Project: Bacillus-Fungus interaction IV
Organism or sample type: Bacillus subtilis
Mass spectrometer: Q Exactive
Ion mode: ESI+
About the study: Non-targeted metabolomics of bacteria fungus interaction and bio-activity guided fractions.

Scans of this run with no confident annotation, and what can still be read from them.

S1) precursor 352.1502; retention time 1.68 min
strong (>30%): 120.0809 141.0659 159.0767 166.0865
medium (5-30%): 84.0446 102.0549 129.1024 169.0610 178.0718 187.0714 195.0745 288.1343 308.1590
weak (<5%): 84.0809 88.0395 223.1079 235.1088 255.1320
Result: [M+H]+ of C16H21N3O6; a weak lead is Ala-Asp-Phe, CC(N)C(=O)NC(CC(=O)O)C(=O)NC(Cc1ccccc1)C(=O)O or something close to it. (p = 0.64).
Ranked candidates for C16H21N3O6 [M+H]+: Ala-Asp-Phe, CC(N)C(=O)NC(CC(=O)O)C(=O)NC(Cc1ccccc1)C(=O)O: 0.64; none of these: 0.36
Assigned peaks: 288.1343 C15H18N3O3+ (loss of CH2O2 + H2O); 235.1088 C12H15N2O3+ (loss of C4H7NO3); 223.1079 C11H15N2O3+ (loss of C5H7NO3); 187.0714 C7H11N2O4+ (loss of C9H11NO2); 178.0718 C6H12NO5+ (loss of C10H10N2O); 169.0610 C7H9N2O3+ (loss of C9H13NO3); 166.0865 C9H12NO2+ (loss of C7H10N2O4); 159.0767 C6H11N2O3+ (loss of C10H11NO3); 141.0659 C6H9N2O2+; 129.1024 C6H13N2O+; 120.0809 C8H10N+; 102.0549 C4H8NO2+; 84.0809 C5H10N+; 84.0446 C4H6NO+

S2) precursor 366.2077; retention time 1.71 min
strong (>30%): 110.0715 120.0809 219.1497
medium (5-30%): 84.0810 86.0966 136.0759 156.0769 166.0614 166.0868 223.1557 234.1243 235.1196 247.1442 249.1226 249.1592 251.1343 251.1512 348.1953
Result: Low-mass fragments fit 156.0769 C6H10N3O2+, 136.0759 C8H10NO+, 120.0809 C8H10N+, 110.0715 C5H8N3+, 86.0966 C5H12N+, 84.0810 C5H10N+. Commonly read as 136.0759 (tyrosine immonium), 120.0809 (phenylalanine immonium), 110.0715 (histidine immonium), though other structures fit.

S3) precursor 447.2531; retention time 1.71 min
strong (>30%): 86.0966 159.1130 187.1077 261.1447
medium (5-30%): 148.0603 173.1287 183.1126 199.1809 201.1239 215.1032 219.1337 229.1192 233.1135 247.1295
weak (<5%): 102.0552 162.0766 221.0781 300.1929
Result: Low-mass fragments fit 159.1130 C7H15N2O2+, 86.0966 C5H12N+. Commonly read as 86.0966 (leucine or isoleucine immonium), though other structures fit. Candidate ion formulas, none certain: C21H39N2O6S+, score 0.38.

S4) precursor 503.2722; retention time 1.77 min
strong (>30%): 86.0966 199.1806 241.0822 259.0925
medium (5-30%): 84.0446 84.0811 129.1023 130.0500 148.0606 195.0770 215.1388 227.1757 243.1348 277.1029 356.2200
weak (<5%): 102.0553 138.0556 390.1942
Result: Ion formula probably C22H39N4O9+. (p = 0.62).
Ranked candidates for C22H38N4O9 [M+H]+: CC(C)CC(N)C(=O)NC(CC(C)C)C(=O)NC(CCC(=O)O)C(=O)NC(CCC(=O)O)C(=O)O (in silico): 0.14; none of these: 0.86
Assigned peaks: 277.1029 C10H17N2O7+; 259.0925 C10H15N2O6+; 243.1348 C11H19N2O4+; 241.0822 C10H13N2O5+; 227.1757 C12H23N2O2+; 215.1388 C10H19N2O3+; 199.1806 C11H23N2O+; 195.0770 C9H11N2O3+; 148.0606 C5H10NO4+; 138.0556 C7H8NO2+; 130.0500 C5H8NO3+; 129.1023 C6H13N2O+; 102.0553 C4H8NO2+; 86.0966 C5H12N+; 84.0811 C5H10N+; 84.0446 C4H6NO+

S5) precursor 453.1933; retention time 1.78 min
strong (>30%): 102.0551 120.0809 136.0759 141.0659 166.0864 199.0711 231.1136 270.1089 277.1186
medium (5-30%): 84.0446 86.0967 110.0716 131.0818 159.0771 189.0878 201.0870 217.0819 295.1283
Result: Low-mass fragments fit 141.0659 C6H9N2O2+, 136.0759 C8H10NO+, 131.0818 C5H11N2O2+, 120.0809 C8H10N+, 102.0551 C4H8NO2+, 86.0967 C5H12N+, 84.0446 C4H6NO+. Commonly read as 136.0759 (tyrosine immonium), 120.0809 (phenylalanine immonium), 84.0446 (glutamate or glutamine fragment), though other structures fit.

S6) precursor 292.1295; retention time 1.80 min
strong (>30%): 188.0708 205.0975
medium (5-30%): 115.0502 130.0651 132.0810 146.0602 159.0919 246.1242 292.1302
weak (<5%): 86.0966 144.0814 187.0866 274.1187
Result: Likely NC(CO)C(=O)NC(Cc1c[nH]c2ccccc12)C(=O)O or a close isomer (C14H17N3O4, [M+H]+). Class: Carboxylic acids and derivatives. (p = 0.73).
Ranked candidates for C14H17N3O4 [M+H]+: NC(CO)C(=O)NC(Cc1c[nH]c2ccccc12)C(=O)O: 0.73; none of these: 0.27
Assigned peaks: 292.1302 precursor; 246.1242 C13H16N3O2+ (loss of CH2O2); 205.0975 C11H13N2O2+ (loss of C3H5NO2); 188.0708 C11H10NO2+ (loss of C3H8N2O2); 187.0866 C11H11N2O+ (loss of C3H7NO3); 159.0919 C10H11N2+ (loss of C4H7NO4); 146.0602 C9H8NO+ (loss of C5H10N2O3); 144.0814 C10H10N+ (loss of C4H8N2O4); 132.0810 C9H10N+ (loss of C5H8N2O4); 130.0651 C9H8N+ (loss of C5H10N2O4); 115.0502 C4H7N2O2+ (loss of C10H11NO2)

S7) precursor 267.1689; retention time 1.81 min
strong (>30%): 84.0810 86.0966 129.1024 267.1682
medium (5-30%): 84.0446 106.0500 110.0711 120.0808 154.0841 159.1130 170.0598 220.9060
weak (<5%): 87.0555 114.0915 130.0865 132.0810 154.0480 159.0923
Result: [M+Na]+ of C12H24N2O3; a weak lead is Leucylleucine, CC(C)CC(N)C(=O)NC(CC(C)C)C(=O)O or something close to it. Class: Carboxylic acids and derivatives. A better scan would help confirm this. (p = 0.54).
Ranked candidates for C12H24N2O3 [M+Na]+: Isoleucylisoleucine, CCC(C)C(N)C(=O)NC(C(=O)O)C(C)CC: 0.05; H-Ile-Leu-OH, CCC(C)C(N)C(=O)NC(CC(C)C)C(=O)O: 0.03; Leucylleucine, CC(C)CC(N)C(=O)NC(CC(C)C)C(=O)O: 0.03; none of these: 0.89
Assigned peaks: 267.1682 precursor; 159.1130 C7H15N2O2+ (loss of C5H9NaO); 154.0841 C6H13NNaO2+ (loss of C6H11NO); 154.0480 C5H9NNaO3+ (loss of C7H15N); 132.0810 C9H10N+ (loss of C3H14NNaO3); 130.0865 C6H12NO2+ (loss of C6H12NNaO); 129.1024 C6H13N2O+ (loss of C6H11NaO2); 120.0808 C8H10N+ (loss of C4H14NNaO3); 114.0915 C6H12NO+ (loss of C6H12NNaO2); 106.0500 C3H8NO3+ (loss of C9H16NNa); 87.0555 C3H7N2O+ (loss of C9H17NaO2); 86.0966 C5H12N+ (loss of C7H12NNaO3); 84.0810 C5H10N+ (loss of C7H14NNaO3); 84.0446 C4H6NO+ (loss of C8H18NNaO2)

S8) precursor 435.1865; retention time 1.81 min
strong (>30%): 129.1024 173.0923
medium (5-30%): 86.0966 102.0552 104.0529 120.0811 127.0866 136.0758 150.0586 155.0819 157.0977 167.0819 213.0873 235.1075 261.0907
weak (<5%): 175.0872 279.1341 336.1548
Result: Low-mass fragments fit 173.0923 C7H13N2O3+, 167.0819 C8H11N2O2+, 157.0977 C7H13N2O2+, 155.0819 C7H11N2O2+, 136.0758 C8H10NO+, 129.1024 C6H13N2O+, 120.0811 C8H10N+, 102.0552 C4H8NO2+, 86.0966 C5H12N+.

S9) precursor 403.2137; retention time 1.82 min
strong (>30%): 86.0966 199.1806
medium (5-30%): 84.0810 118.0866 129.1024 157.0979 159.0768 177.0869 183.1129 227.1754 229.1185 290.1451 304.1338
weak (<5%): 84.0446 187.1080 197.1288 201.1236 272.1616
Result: Low-mass fragments fit 159.0768 C6H11N2O3+, 129.1024 C6H13N2O+, 118.0866 C5H12NO2+, 86.0966 C5H12N+, 84.0810 C5H10N+. Commonly read as 86.0966 (leucine or isoleucine immonium), though other structures fit.

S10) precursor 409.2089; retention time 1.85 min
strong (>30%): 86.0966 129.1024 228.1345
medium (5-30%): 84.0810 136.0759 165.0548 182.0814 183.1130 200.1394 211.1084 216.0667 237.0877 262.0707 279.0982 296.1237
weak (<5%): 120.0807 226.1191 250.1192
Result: [M+H]+ of C19H28N4O6; a weak lead is Ile-Asn-Tyr, CCC(C)C(N)C(=O)NC(CC(N)=O)C(=O)NC(Cc1ccc(O)cc1)C(=O)O or something close to it. Class: Polypeptides. (p = 0.53).
Ranked candidates for C19H28N4O6 [M+H]+: Ile-Asn-Tyr, CCC(C)C(N)C(=O)NC(CC(N)=O)C(=O)NC(Cc1ccc(O)cc1)C(=O)O: 0.16; Leu-Asn-Tyr, CC(C)CC(N)C(=O)NC(CC(N)=O)C(=O)NC(Cc1ccc(O)cc1)C(=O)O: 0.14; none of these: 0.70
Assigned peaks: 296.1237 C13H18N3O5+ (loss of C6H11NO); 279.0982 C13H15N2O5+ (loss of C6H14N2O); 262.0707 C13H12NO5+ (loss of C6H17N3O); 250.1192 C12H16N3O3+ (loss of C7H13NO3); 237.0877 C11H13N2O4+ (loss of C8H16N2O2); 228.1345 C10H18N3O3+ (loss of C9H11NO3); 226.1191 C10H16N3O3+ (loss of C9H13NO3); 216.0667 C12H10NO3+ (loss of C7H19N3O3); 211.1084 C10H15N2O3+ (loss of C9H14N2O3); 200.1394 C9H18N3O2+; 183.1130 C9H15N2O2+; 182.0814 C9H12NO3+; 165.0548 C9H9O3+; 136.0759 C8H10NO+; 129.1024 C6H13N2O+; 120.0807 C8H10N+; 86.0966 C5H12N+; 84.0810 C5H10N+

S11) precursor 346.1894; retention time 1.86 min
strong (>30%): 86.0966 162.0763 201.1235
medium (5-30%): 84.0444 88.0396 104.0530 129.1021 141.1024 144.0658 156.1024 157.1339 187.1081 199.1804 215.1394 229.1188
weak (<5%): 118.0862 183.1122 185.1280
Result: Low-mass fragments fit 157.1339 C8H17N2O+, 156.1024 C8H14NO2+, 144.0658 C6H10NO3+, 141.1024 C7H13N2O+, 88.0396 C3H6NO2+, 86.0966 C5H12N+, 84.0444 C4H6NO+. Commonly read as 86.0966 (leucine or isoleucine immonium), though other structures fit.

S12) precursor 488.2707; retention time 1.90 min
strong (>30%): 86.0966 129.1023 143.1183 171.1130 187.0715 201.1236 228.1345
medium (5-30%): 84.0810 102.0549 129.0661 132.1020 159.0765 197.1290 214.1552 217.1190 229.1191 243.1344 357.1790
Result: Ion formula probably C21H38N5O8+. A better scan would help confirm this. (p = 0.72).
Assigned peaks: 243.1344 C11H19N2O4+; 229.1191 C10H17N2O4+; 228.1345 C10H18N3O3+; 217.1190 C9H17N2O4+; 214.1552 C10H20N3O2+; 201.1236 C9H17N2O3+; 197.1290 C10H17N2O2+; 187.0715 C7H11N2O4+; 171.1130 C8H15N2O2+; 159.0765 C6H11N2O3+; 143.1183 C7H15N2O+; 132.1020 C6H14NO2+; 129.1023 C6H13N2O+; 129.0661 C5H9N2O2+; 102.0549 C4H8NO2+; 86.0966 C5H12N+; 84.0810 C5H10N+

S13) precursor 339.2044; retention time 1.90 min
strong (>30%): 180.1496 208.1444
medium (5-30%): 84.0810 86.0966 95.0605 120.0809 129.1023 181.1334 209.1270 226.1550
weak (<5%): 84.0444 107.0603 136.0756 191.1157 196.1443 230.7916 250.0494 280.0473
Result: Ion formula probably C16H27N4O4+. A better scan would help confirm this. (p = 0.60).
Assigned peaks: 226.1550 C11H20N3O2+ (loss of C5H7NO2); 208.1444 C11H18N3O+ (loss of C5H9NO3); 196.1443 C10H18N3O+ (loss of C6H9NO3); 181.1334 C10H17N2O+ (loss of C6H10N2O3); 180.1496 C10H18N3+ (loss of C6H9NO4); 129.1023 C6H13N2O+; 120.0809 C8H10N+; 107.0603 C6H7N2+; 95.0605 C5H7N2+; 86.0966 C5H12N+; 84.0810 C5H10N+

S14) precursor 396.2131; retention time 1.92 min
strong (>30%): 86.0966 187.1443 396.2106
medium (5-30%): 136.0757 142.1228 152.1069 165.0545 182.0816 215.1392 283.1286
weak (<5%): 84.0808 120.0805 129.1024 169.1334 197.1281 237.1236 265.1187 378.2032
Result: Candidate ion formulas, none certain: C19H30N3O6+, score 0.66. If right, neutral C19H29N3O6, [M+H]+. Assuming C19H30N3O6+: assigned ions: 378.2032 C19H28N3O5+, 283.1286 C13H19N2O5+, 265.1187 C13H17N2O4+, 237.1236 C12H17N2O3+, 215.1392 C10H19N2O3+, 197.1281 C10H17N2O2+, 187.1443 C9H19N2O2+, 182.0816 C9H12NO3+, 169.1334 C9H17N2O+, 165.0545 C9H9O3+, 152.1069 C9H14NO+, 142.1228 C8H16NO+, 136.0757 C8H10NO+, 129.1024 C6H13N2O+, 120.0805 C8H10N+, 86.0966 C5H12N+, 84.0808 C5H10N+.

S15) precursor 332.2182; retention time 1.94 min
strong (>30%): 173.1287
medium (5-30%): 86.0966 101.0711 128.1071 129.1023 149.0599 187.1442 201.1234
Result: Likely formula C15H29N3O5 ([M+H]+, ion C15H30N3O5+). (p = 0.96).
Ranked candidates for C15H29N3O5 [M+H]+: Thr-Val-Leu, CC(C)CC(NC(=O)C(NC(=O)C(N)C(C)O)C(C)C)C(=O)O: 0.21; Thr-Val-Ile, CCC(C)C(NC(=O)C(NC(=O)C(N)C(C)O)C(C)C)C(=O)O: 0.09; none of these: 0.70
Assigned peaks: 201.1234 C9H17N2O3+ (loss of C6H13NO2); 187.1442 C9H19N2O2+ (loss of C6H11NO3); 173.1287 C8H17N2O2+ (loss of C7H13NO3); 149.0599 C9H9O2+ (loss of C6H21N3O3); 129.1023 C6H13N2O+; 128.1071 C7H14NO+; 101.0711 C4H9N2O+; 86.0966 C5H12N+
